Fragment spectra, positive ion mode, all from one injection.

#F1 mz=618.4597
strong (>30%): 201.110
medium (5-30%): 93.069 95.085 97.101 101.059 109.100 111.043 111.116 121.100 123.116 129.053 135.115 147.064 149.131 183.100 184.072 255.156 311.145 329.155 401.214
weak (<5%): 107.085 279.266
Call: Small ions: 149.131 C11H17+, 135.115 C10H15+, 129.053 C6H9O3+, 123.116 C9H15+, 121.100 C9H13+, 111.116 C8H15+, 111.043 C6H7O2+, 109.100 C8H13+, 101.059 C5H9O2+, 97.101 C7H13+, 95.085 C7H11+, 93.069 C7H9+. RT = 26.9 min

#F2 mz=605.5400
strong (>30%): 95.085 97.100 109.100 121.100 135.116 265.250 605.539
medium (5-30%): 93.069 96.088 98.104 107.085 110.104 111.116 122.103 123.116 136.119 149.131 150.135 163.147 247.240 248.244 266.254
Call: Small ions: 163.147 C12H19+, 149.131 C11H17+, 135.116 C10H15+, 123.116 C9H15+, 121.100 C9H13+, 111.116 C8H15+, 109.100 C8H13+, 107.085 C8H11+, 97.100 C7H13+, 95.085 C7H11+, 93.069 C7H9+. RT = 26.1 min

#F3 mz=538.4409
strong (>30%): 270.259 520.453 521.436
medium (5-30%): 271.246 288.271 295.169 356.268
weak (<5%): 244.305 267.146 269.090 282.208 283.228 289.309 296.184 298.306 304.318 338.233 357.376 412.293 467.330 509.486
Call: Tentative composition C32H60NO5+. This scan alone may not settle the call. RT = 26.7 min

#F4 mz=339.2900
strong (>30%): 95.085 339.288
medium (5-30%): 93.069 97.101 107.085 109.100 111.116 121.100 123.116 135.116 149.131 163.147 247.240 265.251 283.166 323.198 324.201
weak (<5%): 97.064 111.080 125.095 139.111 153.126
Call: Small ions: 153.126 C10H17O+, 149.131 C11H17+, 139.111 C9H15O+, 135.116 C10H15+, 125.095 C8H13O+, 123.116 C9H15+, 121.100 C9H13+, 111.116 C8H15+, 111.080 C7H11O+, 109.100 C8H13+, 107.085 C8H11+, 97.101 C7H13+, 97.064 C6H9O+, 95.085 C7H11+, 93.069 C7H9+. RT = 26.4 min

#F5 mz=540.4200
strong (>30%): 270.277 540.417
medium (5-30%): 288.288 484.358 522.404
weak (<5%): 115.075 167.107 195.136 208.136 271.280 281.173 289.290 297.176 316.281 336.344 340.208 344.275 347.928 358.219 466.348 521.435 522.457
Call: Mass differences fit C4H8 to 484.358. Formula candidates: C31H58NO6+ (62% of fragment height). RT = 26.7 min

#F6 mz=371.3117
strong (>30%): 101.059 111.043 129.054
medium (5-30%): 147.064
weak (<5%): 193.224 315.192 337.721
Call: Likely Di(2-ethylhexyl) adipate, CCCCC(CC)COC(=O)CCCCC(=O)OCC(CC)CCCC (C22H42O4, [M+H]+). Class: Fatty Acyls. RT = 26.4 min.
Annotated peaks: m/z 147.064 C6H11O4+; m/z 129.054 C6H9O3+; m/z 111.043 C6H7O2+; m/z 101.059 C5H9O2+
Ranked candidates for C22H42O4 [M+H]+: Di(2-ethylhexyl) adipate, CCCCC(CC)COC(=O)CCCCC(=O)OCC(CC)CCCC (76%); Dioctyl adipate, CCCCCCCCOC(=O)CCCCC(=O)OCCCCCCCC (7%); none of these (17%)

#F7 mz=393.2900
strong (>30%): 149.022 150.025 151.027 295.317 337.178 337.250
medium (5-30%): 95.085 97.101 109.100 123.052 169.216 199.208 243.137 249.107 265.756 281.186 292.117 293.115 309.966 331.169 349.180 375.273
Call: Small ions: 109.100 C8H13+, 97.101 C7H13+, 95.085 C7H11+. RT = 26.2 min

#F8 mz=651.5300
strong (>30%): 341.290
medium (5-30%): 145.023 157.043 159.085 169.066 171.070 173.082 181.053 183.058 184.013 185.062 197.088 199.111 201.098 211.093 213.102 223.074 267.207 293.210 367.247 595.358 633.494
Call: Composition C43H71O4+; not identified further. This scan alone may not settle the call. Some main peaks are unassigned, so the spectrum may be mixed. RT = 26.9 min

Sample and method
Species: Homo sapiens
Acquired on: LTQ Orbitrap Velos
Preparation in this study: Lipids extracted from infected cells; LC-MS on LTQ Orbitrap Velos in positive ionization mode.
Material: cells
Method: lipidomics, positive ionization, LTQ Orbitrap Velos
Strain: 2B4
Dose: MOI 5
Treatment: mock infection
Time: 36 h post-infection
Dataset: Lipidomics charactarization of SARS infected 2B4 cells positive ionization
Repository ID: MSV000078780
